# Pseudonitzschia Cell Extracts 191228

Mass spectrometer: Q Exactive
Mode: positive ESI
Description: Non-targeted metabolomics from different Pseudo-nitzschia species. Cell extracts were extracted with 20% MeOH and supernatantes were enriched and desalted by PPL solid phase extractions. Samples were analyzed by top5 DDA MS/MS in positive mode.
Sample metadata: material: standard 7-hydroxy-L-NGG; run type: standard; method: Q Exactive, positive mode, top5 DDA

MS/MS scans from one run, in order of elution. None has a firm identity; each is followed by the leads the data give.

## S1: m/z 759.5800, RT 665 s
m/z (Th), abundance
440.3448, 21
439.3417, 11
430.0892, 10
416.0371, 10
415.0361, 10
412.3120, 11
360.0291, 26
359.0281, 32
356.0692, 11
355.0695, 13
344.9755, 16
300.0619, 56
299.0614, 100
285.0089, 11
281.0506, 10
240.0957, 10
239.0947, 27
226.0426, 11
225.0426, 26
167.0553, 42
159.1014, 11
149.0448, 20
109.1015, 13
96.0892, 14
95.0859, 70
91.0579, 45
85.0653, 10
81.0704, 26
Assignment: Likely siloxane background ion. Estimated probability 0.95.

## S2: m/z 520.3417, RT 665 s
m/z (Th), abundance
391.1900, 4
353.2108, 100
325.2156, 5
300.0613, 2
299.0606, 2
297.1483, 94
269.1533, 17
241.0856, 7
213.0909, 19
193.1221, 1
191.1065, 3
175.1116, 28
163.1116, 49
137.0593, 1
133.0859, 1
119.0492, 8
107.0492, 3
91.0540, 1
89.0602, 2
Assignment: Ion C33H46NO4+, likely [M+NH4]+ of C33H42O4; structure open.

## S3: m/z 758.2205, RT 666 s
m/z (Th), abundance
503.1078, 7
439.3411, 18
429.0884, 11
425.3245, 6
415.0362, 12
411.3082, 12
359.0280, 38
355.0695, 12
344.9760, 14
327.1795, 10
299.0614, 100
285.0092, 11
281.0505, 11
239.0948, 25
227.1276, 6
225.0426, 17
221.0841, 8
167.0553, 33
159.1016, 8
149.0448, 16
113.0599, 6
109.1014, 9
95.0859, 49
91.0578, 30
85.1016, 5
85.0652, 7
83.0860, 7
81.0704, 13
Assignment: No confident match or formula.

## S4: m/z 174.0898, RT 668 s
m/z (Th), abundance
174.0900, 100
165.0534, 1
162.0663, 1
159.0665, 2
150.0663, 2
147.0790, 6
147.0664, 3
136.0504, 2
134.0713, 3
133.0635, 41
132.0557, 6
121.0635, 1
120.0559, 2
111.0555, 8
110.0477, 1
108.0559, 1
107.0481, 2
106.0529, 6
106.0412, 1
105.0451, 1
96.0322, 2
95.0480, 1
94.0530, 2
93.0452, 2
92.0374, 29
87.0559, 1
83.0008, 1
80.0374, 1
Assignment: Mass differences fit HCN to 147.0790.

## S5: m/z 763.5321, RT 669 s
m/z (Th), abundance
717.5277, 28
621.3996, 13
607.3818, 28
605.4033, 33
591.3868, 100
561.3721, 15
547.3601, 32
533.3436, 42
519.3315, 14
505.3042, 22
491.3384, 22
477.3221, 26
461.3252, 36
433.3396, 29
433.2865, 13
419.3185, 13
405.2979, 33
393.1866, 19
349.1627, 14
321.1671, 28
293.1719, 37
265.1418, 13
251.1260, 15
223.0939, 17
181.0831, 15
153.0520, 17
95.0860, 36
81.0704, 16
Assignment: Mass differences fit CH2O2 to 717.5277.

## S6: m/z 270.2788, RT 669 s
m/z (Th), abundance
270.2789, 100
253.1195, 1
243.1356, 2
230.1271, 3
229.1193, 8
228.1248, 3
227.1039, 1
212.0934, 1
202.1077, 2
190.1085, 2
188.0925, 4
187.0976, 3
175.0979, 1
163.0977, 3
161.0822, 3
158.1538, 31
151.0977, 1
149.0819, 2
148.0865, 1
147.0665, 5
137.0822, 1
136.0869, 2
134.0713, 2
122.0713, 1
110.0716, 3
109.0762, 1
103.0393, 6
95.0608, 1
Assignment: Unassigned.

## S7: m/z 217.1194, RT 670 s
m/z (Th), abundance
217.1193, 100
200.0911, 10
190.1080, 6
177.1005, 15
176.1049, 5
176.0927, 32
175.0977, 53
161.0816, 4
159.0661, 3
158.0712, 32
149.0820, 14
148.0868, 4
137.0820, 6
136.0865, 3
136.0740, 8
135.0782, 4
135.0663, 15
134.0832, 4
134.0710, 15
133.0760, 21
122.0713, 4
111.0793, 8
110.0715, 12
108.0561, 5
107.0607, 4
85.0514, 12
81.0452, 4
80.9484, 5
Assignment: Best ion formula, uncertain: C10H13N6+. Estimated probability 0.74.
Peak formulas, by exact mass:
- 81.0452 = C4H5N2+
- 107.0607 = C6H7N2+
- 108.0561 = C5H6N3+
- 110.0715 = C5H8N3+
- 122.0713 = C6H8N3+ (C4H5N3 lost)
- 133.0760 = C8H9N2+ (C2H4N4 lost)
- 134.0710 = C7H8N3+ (C3H5N3 lost)
- 135.0663 = C6H7N4+ (C4H6N2 lost)
- 136.0740 = C6H8N4+•
- 136.0865 = C7H10N3+ (C3H3N3 lost)
- 137.0820 = C6H9N4+ (C4H4N2 lost)
- 148.0868 = C8H10N3+ (C2H3N3 lost)
- 149.0820 = C7H9N4+ (C3H4N2 lost)
- 158.0712 = C9H8N3+ (CH5N3 lost)
- 159.0661 = C8H7N4+ (C2H6N2 lost)
- 175.0977 = C9H11N4+ (CH2N2 lost)
- 176.0927 = C8H10N5+ (C2H3N lost)
- 217.1193 = precursor

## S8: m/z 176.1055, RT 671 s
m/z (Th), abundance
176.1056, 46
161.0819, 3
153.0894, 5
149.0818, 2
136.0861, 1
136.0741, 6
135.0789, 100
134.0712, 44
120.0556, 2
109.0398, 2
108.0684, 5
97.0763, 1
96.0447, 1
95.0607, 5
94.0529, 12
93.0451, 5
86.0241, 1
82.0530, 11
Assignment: Unknown.

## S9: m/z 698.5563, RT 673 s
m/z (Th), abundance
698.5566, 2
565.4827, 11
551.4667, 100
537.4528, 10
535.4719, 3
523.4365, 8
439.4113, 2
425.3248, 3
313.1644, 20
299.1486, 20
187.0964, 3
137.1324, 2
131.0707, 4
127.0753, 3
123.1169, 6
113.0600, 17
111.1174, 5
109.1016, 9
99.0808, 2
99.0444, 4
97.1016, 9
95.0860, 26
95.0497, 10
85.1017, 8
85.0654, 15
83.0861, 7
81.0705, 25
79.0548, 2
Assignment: Best ion formula, uncertain: C40H76NO8+. Estimated probability 0.77.
Peak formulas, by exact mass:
- 81.0705 = C6H9+
- 83.0861 = C6H11+
- 85.0654 = C5H9O+
- 85.1017 = C6H13+
- 95.0497 = C6H7O+
- 95.0860 = C7H11+
- 97.1016 = C7H13+
- 109.1016 = C8H13+
- 111.1174 = C8H15+
- 113.0600 = C6H9O2+
- 123.1169 = C9H15+
- 131.0707 = C6H11O3+
- 313.1644 = C16H25O6+
- 523.4365 = C32H59O5+
- 537.4528 = C33H61O5+
- 565.4827 = C35H65O5+
- 698.5566 = precursor

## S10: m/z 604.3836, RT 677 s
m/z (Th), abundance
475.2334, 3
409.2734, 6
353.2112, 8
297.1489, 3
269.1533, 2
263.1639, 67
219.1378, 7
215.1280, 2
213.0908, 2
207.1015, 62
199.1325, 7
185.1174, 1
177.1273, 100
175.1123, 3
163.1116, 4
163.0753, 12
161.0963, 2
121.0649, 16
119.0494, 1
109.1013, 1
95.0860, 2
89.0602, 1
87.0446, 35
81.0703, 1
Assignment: Likely Cc1cc(CCC(=O)OCCOCCOCCOC(=O)CCc2cc(C)c(O)c(C(C)(C)C)c2)cc(C(C)(C)C)c1O (C34H50O8, [M+NH4]+). Estimated probability 0.83.
Possible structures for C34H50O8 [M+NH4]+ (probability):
- Cc1cc(CCC(=O)OCCOCCOCCOC(=O)CCc2cc(C)c(O)c(C(C)(C)C)c2)cc(C(C)(C)C)c1O 83%
- none of these 17%
Peak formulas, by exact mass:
- 87.0446 = C4H7O2+
- 121.0649 = C8H9O+
- 163.0753 = C10H11O2+
- 163.1116 = C11H15O+ (*c1cc(C)c(O)c(C(C)(C)C)c1)
- 177.1273 = C12H17O+ (*Cc1cc(C)c(O)c(C(C)(C)C)c1)
- 199.1325 = C11H19O3+
- 207.1015 = C12H15O3+
- 219.1378 = C14H19O2+ (*C(=O)CCc1cc(C)c(O)c(C(C)(C)C)c1)
- 263.1639 = C16H23O3+ (*CCOC(=O)CCc1cc(C)c(O)c(C(C)(C)C)c1)
- 353.2112 = C23H29O3+

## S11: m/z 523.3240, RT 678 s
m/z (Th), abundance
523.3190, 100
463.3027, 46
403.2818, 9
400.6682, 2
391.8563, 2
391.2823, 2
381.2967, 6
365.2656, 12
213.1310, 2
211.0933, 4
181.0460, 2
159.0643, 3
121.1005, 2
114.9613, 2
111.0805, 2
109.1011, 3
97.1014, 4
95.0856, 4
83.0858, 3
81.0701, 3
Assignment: Unassigned.

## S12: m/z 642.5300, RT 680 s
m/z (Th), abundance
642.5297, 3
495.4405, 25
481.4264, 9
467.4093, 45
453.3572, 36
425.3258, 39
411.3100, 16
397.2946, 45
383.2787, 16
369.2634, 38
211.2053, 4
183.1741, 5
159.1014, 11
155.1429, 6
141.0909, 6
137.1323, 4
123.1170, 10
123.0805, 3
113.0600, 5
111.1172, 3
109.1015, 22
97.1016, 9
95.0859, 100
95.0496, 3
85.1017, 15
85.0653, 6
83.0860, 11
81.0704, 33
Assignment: Best ion formula, uncertain: C37H72NO7+.

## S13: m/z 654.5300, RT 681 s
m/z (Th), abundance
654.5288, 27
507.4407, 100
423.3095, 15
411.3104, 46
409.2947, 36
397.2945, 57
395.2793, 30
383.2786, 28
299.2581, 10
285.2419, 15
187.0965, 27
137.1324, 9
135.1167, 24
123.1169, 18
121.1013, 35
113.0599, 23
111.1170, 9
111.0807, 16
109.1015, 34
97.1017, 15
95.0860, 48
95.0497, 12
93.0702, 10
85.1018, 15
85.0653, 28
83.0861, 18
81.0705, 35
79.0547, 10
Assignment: Best ion formula, uncertain: C38H72NO7+.
Peak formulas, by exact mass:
- 79.0547 = C6H7+
- 81.0705 = C6H9+
- 83.0861 = C6H11+
- 85.0653 = C5H9O+
- 85.1018 = C6H13+
- 93.0702 = C7H9+
- 95.0497 = C6H7O+
- 95.0860 = C7H11+
- 97.1017 = C7H13+
- 109.1015 = C8H13+
- 111.0807 = C7H11O+
- 111.1170 = C8H15+
- 113.0599 = C6H9O2+
- 121.1013 = C9H13+
- 123.1169 = C9H15+
- 135.1167 = C10H15+
- 137.1324 = C10H17+
- 187.0965 = C9H15O4+
- 299.2581 = C18H35O3+
- 395.2793 = C23H39O5+
- 409.2947 = C24H41O5+
- 411.3104 = C24H43O5+
- 507.4407 = C32H59O4+
- 654.5288 = precursor

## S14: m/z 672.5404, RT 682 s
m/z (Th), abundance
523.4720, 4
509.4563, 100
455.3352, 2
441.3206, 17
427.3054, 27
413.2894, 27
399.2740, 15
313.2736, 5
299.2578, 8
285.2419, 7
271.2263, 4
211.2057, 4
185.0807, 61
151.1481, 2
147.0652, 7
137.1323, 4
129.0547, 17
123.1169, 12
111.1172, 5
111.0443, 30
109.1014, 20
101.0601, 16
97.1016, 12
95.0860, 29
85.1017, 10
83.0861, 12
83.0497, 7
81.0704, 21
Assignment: Best ion formula, uncertain: C38H74NO8+. Estimated probability 0.62.
Peak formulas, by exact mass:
- 81.0704 = C6H9+
- 83.0497 = C5H7O+
- 83.0861 = C6H11+
- 85.1017 = C6H13+
- 95.0860 = C7H11+
- 97.1016 = C7H13+
- 101.0601 = C5H9O2+
- 109.1014 = C8H13+
- 111.0443 = C6H7O2+
- 111.1172 = C8H15+
- 123.1169 = C9H15+
- 129.0547 = C6H9O3+
- 147.0652 = C6H11O4+
- 185.0807 = C9H13O4+
- 211.2057 = C14H27O+
- 313.2736 = C19H37O3+
- 399.2740 = C22H39O6+
- 427.3054 = C24H43O6+
- 509.4563 = C32H61O4+

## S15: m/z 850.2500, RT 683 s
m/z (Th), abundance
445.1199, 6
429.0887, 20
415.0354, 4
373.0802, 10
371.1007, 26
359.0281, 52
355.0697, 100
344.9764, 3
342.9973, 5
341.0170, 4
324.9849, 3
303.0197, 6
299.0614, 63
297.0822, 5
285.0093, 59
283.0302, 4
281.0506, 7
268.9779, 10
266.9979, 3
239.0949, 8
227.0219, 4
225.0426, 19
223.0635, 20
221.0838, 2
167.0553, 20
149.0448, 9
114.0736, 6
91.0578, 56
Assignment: Likely siloxane background ion. Estimated probability 0.95.
